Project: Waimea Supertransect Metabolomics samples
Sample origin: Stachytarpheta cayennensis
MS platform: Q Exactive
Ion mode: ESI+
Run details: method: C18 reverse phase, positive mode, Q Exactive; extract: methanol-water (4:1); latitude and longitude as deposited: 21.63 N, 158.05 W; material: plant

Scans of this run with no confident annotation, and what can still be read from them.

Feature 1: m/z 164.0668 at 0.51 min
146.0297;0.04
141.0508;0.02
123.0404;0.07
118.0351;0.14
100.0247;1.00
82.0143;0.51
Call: Reads as magnesium adduct ion (MgC6H10N3O+).

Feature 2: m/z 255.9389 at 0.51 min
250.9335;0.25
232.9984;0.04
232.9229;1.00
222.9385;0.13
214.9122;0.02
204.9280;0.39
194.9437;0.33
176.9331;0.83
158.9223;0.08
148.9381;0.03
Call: Reads as inorganic or metal-containing ion.

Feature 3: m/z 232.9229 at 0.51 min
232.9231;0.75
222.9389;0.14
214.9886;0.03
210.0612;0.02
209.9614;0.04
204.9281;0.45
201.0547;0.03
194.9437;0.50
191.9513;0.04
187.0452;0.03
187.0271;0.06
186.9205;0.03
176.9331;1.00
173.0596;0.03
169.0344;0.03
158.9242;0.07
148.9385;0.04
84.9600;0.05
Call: Reads as inorganic or metal-containing ion.

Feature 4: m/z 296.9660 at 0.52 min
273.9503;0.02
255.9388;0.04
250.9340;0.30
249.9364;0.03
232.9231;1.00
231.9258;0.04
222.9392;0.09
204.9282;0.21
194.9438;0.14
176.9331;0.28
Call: Reads as inorganic or metal-containing ion.

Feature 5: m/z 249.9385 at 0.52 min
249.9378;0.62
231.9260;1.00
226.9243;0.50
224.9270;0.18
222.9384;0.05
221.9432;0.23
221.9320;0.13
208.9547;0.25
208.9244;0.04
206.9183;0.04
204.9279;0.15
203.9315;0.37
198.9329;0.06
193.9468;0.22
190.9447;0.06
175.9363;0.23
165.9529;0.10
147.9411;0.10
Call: Reads as inorganic or metal-containing ion.

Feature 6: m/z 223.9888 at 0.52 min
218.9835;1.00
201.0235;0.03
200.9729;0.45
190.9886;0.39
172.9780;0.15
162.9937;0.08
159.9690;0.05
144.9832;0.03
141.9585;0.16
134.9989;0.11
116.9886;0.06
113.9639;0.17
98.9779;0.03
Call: Reads as inorganic or metal-containing ion.

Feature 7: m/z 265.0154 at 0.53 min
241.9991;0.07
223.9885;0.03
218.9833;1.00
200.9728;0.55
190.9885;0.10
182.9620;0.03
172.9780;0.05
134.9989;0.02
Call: Reads as metal adduct ion.

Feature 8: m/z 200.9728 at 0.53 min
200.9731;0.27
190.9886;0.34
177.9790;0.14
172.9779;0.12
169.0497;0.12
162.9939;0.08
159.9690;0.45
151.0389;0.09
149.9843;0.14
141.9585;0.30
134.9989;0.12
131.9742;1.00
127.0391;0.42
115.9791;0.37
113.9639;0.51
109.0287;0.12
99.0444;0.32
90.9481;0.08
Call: Reads as inorganic or metal-containing ion.

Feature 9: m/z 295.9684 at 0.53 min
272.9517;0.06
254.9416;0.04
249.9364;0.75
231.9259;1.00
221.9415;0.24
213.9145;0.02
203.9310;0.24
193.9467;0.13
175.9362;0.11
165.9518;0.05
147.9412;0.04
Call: Reads as inorganic or metal-containing ion.

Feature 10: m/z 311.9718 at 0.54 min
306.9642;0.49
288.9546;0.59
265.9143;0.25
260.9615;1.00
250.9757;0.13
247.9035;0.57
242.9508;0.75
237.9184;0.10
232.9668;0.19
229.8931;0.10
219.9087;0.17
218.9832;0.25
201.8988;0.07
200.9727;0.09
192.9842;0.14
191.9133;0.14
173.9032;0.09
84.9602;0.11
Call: Reads as inorganic or metal-containing ion.

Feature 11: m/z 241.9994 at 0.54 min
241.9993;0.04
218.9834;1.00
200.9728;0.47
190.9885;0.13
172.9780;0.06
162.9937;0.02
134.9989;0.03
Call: Reads as inorganic or metal-containing ion.

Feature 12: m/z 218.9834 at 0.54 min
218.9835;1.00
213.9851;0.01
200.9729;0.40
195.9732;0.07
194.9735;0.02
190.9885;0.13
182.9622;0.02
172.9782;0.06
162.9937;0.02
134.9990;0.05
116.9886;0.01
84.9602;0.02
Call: Reads as inorganic or metal-containing ion.

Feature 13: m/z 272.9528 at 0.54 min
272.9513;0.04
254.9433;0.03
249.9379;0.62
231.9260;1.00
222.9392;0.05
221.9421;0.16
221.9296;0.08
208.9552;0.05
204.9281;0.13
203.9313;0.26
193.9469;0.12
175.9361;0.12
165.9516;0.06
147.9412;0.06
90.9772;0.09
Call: Reads as inorganic or metal-containing ion.

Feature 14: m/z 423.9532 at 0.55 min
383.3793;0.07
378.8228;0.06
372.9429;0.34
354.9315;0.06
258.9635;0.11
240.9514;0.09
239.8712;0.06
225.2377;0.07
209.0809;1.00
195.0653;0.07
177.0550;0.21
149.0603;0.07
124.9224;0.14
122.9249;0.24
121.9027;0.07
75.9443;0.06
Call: Reads as inorganic or metal-containing ion. This scan alone may not settle the call.

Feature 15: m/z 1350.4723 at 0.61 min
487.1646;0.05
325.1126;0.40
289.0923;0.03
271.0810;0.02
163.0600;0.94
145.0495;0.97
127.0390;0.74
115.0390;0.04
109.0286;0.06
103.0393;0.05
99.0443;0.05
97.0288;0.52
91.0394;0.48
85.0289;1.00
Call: Fragments with one fitting formula: 127.0390 C6H7O3+, 109.0286 C6H5O2+, 99.0443 C5H7O2+, 97.0288 C5H5O2+, 91.0394 C3H7O3+, 85.0289 C4H5O2+.

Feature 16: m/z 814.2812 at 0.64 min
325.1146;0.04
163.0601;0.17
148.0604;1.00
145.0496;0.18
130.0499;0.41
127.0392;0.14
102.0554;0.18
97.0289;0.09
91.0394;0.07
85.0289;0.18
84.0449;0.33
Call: Fragments with one fitting formula: 130.0499 C5H8NO3+, 127.0392 C6H7O3+, 102.0554 C4H8NO2+, 97.0289 C5H5O2+, 91.0394 C3H7O3+, 85.0289 C4H5O2+, 84.0449 C4H6NO+.

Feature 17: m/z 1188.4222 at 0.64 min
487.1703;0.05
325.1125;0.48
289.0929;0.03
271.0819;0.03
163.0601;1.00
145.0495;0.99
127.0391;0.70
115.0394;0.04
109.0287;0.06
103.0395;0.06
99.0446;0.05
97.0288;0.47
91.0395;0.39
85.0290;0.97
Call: Fragments with one fitting formula: 127.0391 C6H7O3+, 109.0287 C6H5O2+, 103.0395 C4H7O3+, 97.0288 C5H5O2+, 91.0395 C3H7O3+, 85.0290 C4H5O2+.

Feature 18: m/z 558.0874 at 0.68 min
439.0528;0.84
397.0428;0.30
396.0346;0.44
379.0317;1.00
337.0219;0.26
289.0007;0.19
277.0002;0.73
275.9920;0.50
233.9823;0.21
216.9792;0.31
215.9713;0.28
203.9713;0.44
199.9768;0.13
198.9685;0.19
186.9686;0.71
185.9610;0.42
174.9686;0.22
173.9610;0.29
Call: Precursor loses C6H10O5 to 396.0346, C12H20O10 to 233.9823.

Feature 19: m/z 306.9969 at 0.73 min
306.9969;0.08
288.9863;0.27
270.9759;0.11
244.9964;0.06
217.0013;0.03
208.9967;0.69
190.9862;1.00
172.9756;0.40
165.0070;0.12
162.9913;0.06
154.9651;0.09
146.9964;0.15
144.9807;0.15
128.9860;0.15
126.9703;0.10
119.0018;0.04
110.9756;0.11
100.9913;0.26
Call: Reads as calcium adduct ion (CaC8H11O10+).

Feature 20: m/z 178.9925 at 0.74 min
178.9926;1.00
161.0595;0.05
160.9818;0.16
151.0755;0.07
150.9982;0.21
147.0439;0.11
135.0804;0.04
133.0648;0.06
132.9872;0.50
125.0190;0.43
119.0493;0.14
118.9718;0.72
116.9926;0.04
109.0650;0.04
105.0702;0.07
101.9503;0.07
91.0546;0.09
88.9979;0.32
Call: Precursor loses H2O to 160.9818, CO to 150.9982, CH2O2 to 132.9872, C2H4O2 to 118.9718.

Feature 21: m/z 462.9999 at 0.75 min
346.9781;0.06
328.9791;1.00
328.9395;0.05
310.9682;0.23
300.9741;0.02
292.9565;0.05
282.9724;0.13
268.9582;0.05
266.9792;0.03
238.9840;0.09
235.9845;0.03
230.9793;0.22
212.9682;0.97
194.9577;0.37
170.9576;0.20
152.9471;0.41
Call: Reads as inorganic or metal-containing ion.

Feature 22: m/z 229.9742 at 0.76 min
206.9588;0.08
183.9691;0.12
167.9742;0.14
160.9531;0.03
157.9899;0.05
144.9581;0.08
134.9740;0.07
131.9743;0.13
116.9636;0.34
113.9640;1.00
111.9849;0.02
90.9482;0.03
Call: Reads as inorganic or metal-containing ion.

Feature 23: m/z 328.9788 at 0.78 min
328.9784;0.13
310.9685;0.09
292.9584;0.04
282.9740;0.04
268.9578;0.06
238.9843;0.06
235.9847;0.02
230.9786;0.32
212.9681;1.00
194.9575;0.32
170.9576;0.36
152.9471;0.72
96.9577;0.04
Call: Reads as inorganic or metal-containing ion.

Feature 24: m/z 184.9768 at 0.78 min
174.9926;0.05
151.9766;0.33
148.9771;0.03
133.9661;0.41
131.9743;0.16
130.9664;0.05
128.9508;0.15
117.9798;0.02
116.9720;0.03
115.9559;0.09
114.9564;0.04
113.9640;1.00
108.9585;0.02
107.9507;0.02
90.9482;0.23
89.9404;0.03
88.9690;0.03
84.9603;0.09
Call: Reads as inorganic or metal-containing ion.

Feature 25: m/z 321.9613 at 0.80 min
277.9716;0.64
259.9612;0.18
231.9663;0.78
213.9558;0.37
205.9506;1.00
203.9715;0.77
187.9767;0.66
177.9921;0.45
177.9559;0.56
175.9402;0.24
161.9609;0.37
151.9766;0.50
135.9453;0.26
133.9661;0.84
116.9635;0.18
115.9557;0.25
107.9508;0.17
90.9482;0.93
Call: Reads as inorganic or metal-containing ion.
